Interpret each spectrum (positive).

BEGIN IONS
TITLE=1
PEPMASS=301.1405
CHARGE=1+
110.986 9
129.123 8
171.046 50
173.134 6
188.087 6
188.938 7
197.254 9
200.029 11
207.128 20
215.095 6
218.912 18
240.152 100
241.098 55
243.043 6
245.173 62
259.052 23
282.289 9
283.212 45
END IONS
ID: Ion formula C16H22NaO4+; adduct and structure open. This ion alone may not settle the call. It comes off at 14.7 min.

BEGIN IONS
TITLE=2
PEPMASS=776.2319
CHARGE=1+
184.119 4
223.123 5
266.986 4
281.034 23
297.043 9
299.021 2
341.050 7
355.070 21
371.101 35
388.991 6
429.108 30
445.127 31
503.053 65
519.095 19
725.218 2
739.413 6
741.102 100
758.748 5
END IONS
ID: Reads as siloxane background ion. This scan alone may not settle the call. Estimated probability 0.93. It comes off at 13.7 min.

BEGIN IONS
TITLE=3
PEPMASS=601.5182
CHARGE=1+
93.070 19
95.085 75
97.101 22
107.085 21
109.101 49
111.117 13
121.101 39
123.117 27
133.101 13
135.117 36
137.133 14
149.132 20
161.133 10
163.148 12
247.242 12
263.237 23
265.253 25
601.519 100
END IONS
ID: Ion C39H69O4+, likely [M+H-H2O]+ of C39H70O5; structure open. Estimated probability 0.84. It comes off at 15.7 min.
Annotated peaks: m/z 93.070 C7H9+; m/z 95.085 C7H11+; m/z 97.101 C7H13+; m/z 107.085 C8H11+; m/z 109.101 C8H13+; m/z 111.117 C8H15+; m/z 121.101 C9H13+; m/z 123.117 C9H15+; m/z 133.101 C10H13+; m/z 135.117 C10H15+; m/z 137.133 C10H17+; m/z 149.132 C11H17+; m/z 161.133 C12H17+; m/z 163.148 C12H19+; m/z 247.242 C18H31+; m/z 263.237 C18H31O+; m/z 265.253 C18H33O+; m/z 601.519 C39H69O4+ (precursor)

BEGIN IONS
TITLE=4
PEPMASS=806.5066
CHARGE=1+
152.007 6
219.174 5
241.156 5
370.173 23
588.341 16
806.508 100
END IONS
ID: Tentatively CC(C)Cc1cc(Cn2c(=O)n(Cc3cc(CC(C)C)c(O)c(C(C)(C)C)c3)c(=O)n(Cc3cc(CC(C)C)c(O)c(C(C)(C)C)c3)c2=O)cc(C(C)(C)C)c1O or a related isomer (C48H69N3O6, [M+Na]+). Class: Benzene and substituted derivatives. Estimated probability 0.51. It comes off at 14.1 min.
Chance of each structure for C48H69N3O6 [M+Na]+: Irganox 3114, CC(C)(C)c1cc(Cn2c(=O)n(Cc3cc(C(C)(C)C)c(O)c(C(C)(C)C)c3)c(=O)n(Cc3cc(C(C)(C)C)c(O)c(C(C)(C)C)c3)c2=O)cc(C(C)(C)C)c1O: 30%; CC(C)Cc1cc(Cn2c(=O)n(Cc3cc(CC(C)C)c(O)c(C(C)(C)C)c3)c(=O)n(Cc3cc(CC(C)C)c(O)c(C(C)(C)C)c3)c2=O)cc(C(C)(C)C)c1O: 3%; other: 67%
Annotated peaks: m/z 152.007 C3H3N3NaO3+; m/z 219.174 C15H23O+; m/z 241.156 C15H22NaO+; m/z 370.173 C18H25N3NaO4+; m/z 806.508 C48H69N3NaO6+ (precursor)

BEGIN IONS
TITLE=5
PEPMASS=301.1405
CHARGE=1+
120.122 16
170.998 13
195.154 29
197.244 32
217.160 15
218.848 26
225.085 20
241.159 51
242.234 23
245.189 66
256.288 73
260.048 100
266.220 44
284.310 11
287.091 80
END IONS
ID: Ion formula probably C16H22NaO4+. This scan alone may not settle the call. It comes off at 15.7 min.

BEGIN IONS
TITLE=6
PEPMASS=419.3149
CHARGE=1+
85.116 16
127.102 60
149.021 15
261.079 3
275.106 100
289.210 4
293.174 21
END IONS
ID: Ion formula C26H43O4+; adduct and structure open. This scan alone may not settle the call. Some main peaks are unassigned, so the spectrum may be mixed. It comes off at 13.8 min.

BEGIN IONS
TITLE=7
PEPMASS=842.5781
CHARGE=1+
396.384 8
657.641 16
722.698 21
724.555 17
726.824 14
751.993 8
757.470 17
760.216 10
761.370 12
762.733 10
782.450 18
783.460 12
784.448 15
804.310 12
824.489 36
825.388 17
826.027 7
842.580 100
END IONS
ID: Ion formula probably C50H76N5O6+. This ion alone may not settle the call. Some main peaks are unassigned, so the spectrum may be mixed. It comes off at 14.4 min.

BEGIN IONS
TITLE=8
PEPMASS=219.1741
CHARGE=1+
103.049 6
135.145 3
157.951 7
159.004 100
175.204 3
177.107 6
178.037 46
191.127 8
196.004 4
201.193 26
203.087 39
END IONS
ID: Ion formula probably C15H23O+. This scan alone may not settle the call. Some main peaks are unassigned, so the spectrum may be mixed. It comes off at 14.4 min.

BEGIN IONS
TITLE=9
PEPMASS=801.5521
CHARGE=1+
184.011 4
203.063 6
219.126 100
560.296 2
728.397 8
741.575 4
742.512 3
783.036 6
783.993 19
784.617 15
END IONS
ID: Tentatively Irganox 3114, CC(C)(C)c1cc(Cn2c(=O)n(Cc3cc(C(C)(C)C)c(O)c(C(C)(C)C)c3)c(=O)n(Cc3cc(C(C)(C)C)c(O)c(C(C)(C)C)c3)c2=O)cc(C(C)(C)C)c1O or a related isomer (C48H69N3O6, [M+NH4]+). This scan alone may not settle the call. Estimated probability 0.67. It comes off at 14.4 min.
Chance of each structure for C48H69N3O6 [M+NH4]+: Irganox 3114, CC(C)(C)c1cc(Cn2c(=O)n(Cc3cc(C(C)(C)C)c(O)c(C(C)(C)C)c3)c(=O)n(Cc3cc(C(C)(C)C)c(O)c(C(C)(C)C)c3)c2=O)cc(C(C)(C)C)c1O: 31%; other: 69%
Annotated peaks: m/z 219.126 C13H17NO2+•

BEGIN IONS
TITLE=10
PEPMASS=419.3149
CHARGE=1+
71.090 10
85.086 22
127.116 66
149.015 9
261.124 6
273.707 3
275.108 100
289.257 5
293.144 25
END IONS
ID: Ion formula C26H43O4+; adduct and structure open. This scan alone may not settle the call. Some main peaks are unassigned, so the spectrum may be mixed. It comes off at 13.5 min.

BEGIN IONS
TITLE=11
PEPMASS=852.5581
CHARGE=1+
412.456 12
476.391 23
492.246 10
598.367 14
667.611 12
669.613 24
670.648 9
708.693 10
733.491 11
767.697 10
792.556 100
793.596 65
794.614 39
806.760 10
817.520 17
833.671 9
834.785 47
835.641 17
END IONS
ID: Ion formula probably C43H83NO13P+. It comes off at 15.4 min.

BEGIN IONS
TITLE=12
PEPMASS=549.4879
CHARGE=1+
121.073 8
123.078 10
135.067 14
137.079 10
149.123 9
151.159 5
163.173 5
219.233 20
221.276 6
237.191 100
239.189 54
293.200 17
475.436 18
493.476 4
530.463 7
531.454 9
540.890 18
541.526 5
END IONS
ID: Ion formula C35H65O4+; adduct and structure open. This scan alone may not settle the call. Some main peaks are unassigned, so the spectrum may be mixed. It comes off at 14.9 min.

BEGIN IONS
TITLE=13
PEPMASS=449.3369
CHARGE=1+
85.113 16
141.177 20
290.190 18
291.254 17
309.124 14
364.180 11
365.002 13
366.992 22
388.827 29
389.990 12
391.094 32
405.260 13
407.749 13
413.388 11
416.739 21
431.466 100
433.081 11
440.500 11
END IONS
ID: Ion formula probably C26H45N2O4+. This scan alone may not settle the call. Some main peaks are unassigned, so the spectrum may be mixed. It comes off at 13.5 min.

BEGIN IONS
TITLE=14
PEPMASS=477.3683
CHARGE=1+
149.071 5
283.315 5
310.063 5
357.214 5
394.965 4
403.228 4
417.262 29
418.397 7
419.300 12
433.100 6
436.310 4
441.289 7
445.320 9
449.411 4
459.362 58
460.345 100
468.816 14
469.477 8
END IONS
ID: Ion formula probably C28H49N2O4+. This scan alone may not settle the call. It comes off at 13.2 min.

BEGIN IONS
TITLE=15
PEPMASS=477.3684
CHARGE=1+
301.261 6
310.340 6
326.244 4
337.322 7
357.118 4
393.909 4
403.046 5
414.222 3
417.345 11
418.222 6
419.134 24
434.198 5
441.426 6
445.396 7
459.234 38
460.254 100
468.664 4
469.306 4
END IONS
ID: Ion formula probably C28H49N2O4+. This scan alone may not settle the call. Some main peaks are unassigned, so the spectrum may be mixed. It comes off at 13.6 min.

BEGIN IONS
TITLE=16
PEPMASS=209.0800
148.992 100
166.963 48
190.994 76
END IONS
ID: Ion formula probably C11H13O4+. This scan alone may not settle the call. Some main peaks are unassigned, so the spectrum may be mixed. It comes off at 13.5 min.

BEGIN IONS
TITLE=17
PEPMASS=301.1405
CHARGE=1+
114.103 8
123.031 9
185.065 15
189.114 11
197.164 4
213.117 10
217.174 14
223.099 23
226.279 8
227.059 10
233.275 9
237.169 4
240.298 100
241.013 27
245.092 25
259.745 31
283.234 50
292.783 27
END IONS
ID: Ion formula probably C16H22NaO4+. This scan alone may not settle the call. It comes off at 14.4 min.

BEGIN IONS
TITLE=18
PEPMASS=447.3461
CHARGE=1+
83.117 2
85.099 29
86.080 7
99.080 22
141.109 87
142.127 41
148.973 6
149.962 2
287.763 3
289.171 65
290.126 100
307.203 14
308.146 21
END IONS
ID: Ion formula probably C28H47O4+. Some main peaks are unassigned, so the spectrum may be mixed. It comes off at 15.6 min.

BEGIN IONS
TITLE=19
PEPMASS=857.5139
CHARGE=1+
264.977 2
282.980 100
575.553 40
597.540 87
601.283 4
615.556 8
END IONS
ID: Ion formula probably C43H79NaO13P+. This scan alone may not settle the call. It comes off at 15.4 min.

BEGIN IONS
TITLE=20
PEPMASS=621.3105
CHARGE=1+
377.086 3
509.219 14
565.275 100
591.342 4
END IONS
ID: Ion formula C33H51O7P2+; adduct and structure open. This scan alone may not settle the call. Some main peaks are unassigned, so the spectrum may be mixed. It comes off at 12.9 min.

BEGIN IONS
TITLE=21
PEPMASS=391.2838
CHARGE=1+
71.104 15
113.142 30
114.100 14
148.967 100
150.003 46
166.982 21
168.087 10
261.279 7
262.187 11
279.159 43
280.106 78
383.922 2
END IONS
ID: Ion formula probably C24H39O4+. This scan alone may not settle the call. Some main peaks are unassigned, so the spectrum may be mixed. It comes off at 15.1 min.

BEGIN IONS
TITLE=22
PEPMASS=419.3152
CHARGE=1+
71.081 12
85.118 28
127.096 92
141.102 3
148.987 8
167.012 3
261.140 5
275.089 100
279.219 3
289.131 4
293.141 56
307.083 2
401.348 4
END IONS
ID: Ion formula probably C26H43O4+. This scan alone may not settle the call. Some main peaks are unassigned, so the spectrum may be mixed. It comes off at 12.9 min.

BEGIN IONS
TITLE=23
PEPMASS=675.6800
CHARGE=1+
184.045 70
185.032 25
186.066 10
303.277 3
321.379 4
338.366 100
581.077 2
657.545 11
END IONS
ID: Reads as inorganic or metal-containing ion. This scan alone may not settle the call. Estimated probability 0.78. It comes off at 13.9 min.

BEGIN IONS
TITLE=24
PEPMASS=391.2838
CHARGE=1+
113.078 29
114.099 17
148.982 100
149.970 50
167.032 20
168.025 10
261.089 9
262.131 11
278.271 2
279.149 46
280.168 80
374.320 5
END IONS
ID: Ion formula probably C24H39O4+. Some main peaks are unassigned, so the spectrum may be mixed. It comes off at 13.5 min.

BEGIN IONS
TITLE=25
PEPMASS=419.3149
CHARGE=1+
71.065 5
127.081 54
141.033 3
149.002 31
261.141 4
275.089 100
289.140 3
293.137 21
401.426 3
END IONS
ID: Ion formula C26H43O4+; adduct and structure open. This scan alone may not settle the call. Some main peaks are unassigned, so the spectrum may be mixed. It comes off at 14.6 min.

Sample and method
Instrument: LTQ Velos ETD
Preparation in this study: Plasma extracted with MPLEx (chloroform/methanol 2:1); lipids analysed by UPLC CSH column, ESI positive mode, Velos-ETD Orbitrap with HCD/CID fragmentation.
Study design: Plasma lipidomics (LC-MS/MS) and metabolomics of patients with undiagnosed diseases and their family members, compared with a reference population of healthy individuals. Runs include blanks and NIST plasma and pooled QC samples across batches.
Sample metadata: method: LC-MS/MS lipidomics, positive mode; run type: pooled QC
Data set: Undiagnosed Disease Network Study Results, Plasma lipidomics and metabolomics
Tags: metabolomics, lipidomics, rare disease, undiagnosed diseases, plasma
